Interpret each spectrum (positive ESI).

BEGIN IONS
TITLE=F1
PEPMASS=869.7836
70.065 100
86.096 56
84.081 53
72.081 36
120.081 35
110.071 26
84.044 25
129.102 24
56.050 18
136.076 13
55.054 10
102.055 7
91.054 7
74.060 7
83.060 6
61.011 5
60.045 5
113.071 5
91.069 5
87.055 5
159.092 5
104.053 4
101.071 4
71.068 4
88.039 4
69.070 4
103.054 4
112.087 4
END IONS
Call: Small ions: 136.076 C8H10NO+, 110.071 C5H8N3+, 102.055 C4H8NO2+, 91.054 C7H7+, 86.096 C5H12N+, 84.081 C5H10N+, 84.044 C4H6NO+, 83.060 C4H7N2+, 74.060 C3H8NO+, 72.081 C4H10N+, 70.065 C4H8N+, 60.045 C2H6NO+, 56.050 C3H6N+, 55.054 C4H7+. Possible markers: 110.071 (histidine immonium), 86.096 (leucine or isoleucine immonium), 84.081 (lysine or pipecolate immonium). It comes off at 5.3 min.

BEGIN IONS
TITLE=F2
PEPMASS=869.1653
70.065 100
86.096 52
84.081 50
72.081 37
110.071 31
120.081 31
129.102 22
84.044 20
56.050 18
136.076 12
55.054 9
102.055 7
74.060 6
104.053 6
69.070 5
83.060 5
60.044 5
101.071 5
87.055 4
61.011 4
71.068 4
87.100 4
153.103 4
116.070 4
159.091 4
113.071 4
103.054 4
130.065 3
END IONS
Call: Small ions: 136.076 C8H10NO+, 110.071 C5H8N3+, 102.055 C4H8NO2+, 86.096 C5H12N+, 84.081 C5H10N+, 84.044 C4H6NO+, 74.060 C3H8NO+, 72.081 C4H10N+, 70.065 C4H8N+, 69.070 C5H9+, 56.050 C3H6N+, 55.054 C4H7+. Possible markers: 110.071 (histidine immonium), 86.096 (leucine or isoleucine immonium), 84.081 (lysine or pipecolate immonium). It comes off at 5.3 min.

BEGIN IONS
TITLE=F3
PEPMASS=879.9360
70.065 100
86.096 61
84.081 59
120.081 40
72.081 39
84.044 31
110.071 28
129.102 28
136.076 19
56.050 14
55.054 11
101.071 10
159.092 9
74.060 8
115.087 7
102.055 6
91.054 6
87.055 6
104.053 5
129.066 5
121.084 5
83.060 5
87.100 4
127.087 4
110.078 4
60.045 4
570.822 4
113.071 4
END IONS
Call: Small ions: 159.092 C10H11N2+, 136.076 C8H10NO+, 115.087 C5H11N2O+, 110.071 C5H8N3+, 102.055 C4H8NO2+, 101.071 C4H9N2O+, 91.054 C7H7+, 87.055 C3H7N2O+, 86.096 C5H12N+, 84.081 C5H10N+, 84.044 C4H6NO+, 74.060 C3H8NO+, 72.081 C4H10N+, 70.065 C4H8N+, 56.050 C3H6N+, 55.054 C4H7+. Possible markers: 136.076 (tyrosine immonium), 110.071 (histidine immonium), 86.096 (leucine or isoleucine immonium). It comes off at 5.3 min.

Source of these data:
Organism: Mus musculus
Instrument: Q Exactive
Extract: 70% methanol
Material: liver
Dataset: BAAT knockout mouse metabolome
